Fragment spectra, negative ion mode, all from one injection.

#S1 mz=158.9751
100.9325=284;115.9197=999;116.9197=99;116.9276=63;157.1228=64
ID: Reads as inorganic or metal-containing ion. It comes off at 6.9 min. CE 24.

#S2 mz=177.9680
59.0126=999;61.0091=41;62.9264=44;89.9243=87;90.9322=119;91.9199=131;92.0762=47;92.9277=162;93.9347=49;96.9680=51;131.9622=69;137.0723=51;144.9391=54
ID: Reads as inorganic or metal-containing ion. It comes off at 6.9 min. CE 24.

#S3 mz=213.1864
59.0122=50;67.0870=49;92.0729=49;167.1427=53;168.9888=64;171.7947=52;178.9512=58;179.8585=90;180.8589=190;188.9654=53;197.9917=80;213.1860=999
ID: Reads as inorganic or metal-containing ion. This scan alone may not settle the call. It comes off at 7.1 min. CE 24.

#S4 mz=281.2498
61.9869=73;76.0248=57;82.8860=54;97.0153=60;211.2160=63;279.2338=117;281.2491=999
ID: The ion is C18H33O2-. It comes off at 7.0 min. CE 24.

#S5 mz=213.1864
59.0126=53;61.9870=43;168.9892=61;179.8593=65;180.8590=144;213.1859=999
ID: Reads as inorganic or metal-containing ion. This scan alone may not settle the call. It comes off at 6.9 min. CE 24.

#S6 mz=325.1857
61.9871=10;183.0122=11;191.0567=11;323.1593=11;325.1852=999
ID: Ion formula probably C18H29O3S-. This scan alone may not settle the call. It comes off at 7.1 min. CE 24.

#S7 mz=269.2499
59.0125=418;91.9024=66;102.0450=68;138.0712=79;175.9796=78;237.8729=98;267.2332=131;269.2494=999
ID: Likely formula C17H34O2 ([M-H]-, ion C17H33O2-). The spectrum may be mixed. It comes off at 7.1 min. CE 24.

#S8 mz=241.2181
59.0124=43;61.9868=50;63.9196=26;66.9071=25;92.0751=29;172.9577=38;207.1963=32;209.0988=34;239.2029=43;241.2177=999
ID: Ion formula probably C15H29O2-. This scan alone may not settle the call. It comes off at 7.1 min. CE 24.

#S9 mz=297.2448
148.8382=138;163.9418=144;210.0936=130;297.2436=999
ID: The ion is C18H33O3-. The spectrum may be mixed. It comes off at 7.0 min. CE 24.

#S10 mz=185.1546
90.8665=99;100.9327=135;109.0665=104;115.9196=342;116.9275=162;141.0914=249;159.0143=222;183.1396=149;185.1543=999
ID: Ion formula probably C11H21O2-. The spectrum may be mixed. It comes off at 7.0 min. CE 24.

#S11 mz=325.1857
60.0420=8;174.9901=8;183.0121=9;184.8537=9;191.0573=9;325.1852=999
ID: Ion formula probably C18H29O3S-. This scan alone may not settle the call. It comes off at 6.9 min. CE 24.

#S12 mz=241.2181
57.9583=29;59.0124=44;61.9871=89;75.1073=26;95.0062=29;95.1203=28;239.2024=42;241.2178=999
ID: Ion formula probably C15H29O2-. This scan alone may not settle the call. It comes off at 6.9 min. CE 24.

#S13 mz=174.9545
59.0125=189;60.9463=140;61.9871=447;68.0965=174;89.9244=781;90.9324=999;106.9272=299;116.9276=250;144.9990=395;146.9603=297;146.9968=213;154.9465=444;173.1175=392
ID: Reads as inorganic or metal-containing ion. It comes off at 7.1 min. CE 24.

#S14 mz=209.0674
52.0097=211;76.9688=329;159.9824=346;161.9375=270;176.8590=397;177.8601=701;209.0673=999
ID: Reads as inorganic or metal-containing ion. This scan alone may not settle the call. It comes off at 6.9 min. CE 24.

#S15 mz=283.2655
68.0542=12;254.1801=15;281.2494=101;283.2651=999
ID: Likely formula C18H36O2 ([M-H]-, ion C18H35O2-). It comes off at 6.9 min. CE 24.

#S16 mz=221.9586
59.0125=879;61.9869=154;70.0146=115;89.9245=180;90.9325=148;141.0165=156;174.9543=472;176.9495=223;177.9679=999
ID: Reads as inorganic or metal-containing ion. It comes off at 7.0 min. CE 24.

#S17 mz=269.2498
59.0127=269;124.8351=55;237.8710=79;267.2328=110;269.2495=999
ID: Likely formula C17H34O2 ([M-H]-, ion C17H33O2-). The spectrum may be mixed. It comes off at 6.9 min. CE 24.

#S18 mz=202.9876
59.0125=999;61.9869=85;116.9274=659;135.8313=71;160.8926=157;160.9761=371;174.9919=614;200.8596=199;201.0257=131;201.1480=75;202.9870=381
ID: Neutral losses: CO to 174.9919, C2H2O to 160.9761. Formula: undetermined. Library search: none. It comes off at 7.1 min. CE 24.

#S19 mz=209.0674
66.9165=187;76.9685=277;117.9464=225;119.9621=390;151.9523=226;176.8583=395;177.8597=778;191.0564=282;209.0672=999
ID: Reads as inorganic or metal-containing ion. The spectrum may be mixed. It comes off at 7.1 min. CE 24.

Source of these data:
Organism or sample type: Homo sapiens
Mass spectrometer: Thermo Q Exactive Orbitrap
Strain: THP1
Material: cultured cells
Genotype: IFITM3 overexpression
Sample: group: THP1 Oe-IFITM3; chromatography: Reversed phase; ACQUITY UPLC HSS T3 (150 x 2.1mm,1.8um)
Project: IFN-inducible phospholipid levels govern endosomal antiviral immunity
